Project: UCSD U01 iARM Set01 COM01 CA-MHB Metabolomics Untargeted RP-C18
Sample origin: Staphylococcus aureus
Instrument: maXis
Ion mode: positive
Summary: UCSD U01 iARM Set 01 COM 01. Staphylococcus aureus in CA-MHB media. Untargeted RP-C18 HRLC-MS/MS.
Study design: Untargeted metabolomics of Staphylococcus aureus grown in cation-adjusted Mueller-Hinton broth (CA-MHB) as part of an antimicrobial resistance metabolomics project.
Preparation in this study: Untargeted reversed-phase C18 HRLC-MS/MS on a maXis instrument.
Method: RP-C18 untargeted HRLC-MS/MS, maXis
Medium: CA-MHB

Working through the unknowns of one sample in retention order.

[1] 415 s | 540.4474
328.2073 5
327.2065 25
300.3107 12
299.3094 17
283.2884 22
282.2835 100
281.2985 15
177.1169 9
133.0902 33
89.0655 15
Tentative composition C28H62NO8+. Much of the strong signal is not assigned to this ion.

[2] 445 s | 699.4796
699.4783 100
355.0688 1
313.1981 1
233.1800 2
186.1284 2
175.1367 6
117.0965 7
Reads as siloxane background ion. A better scan would help confirm this.

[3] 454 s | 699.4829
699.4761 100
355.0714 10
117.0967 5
Reads as siloxane background ion.
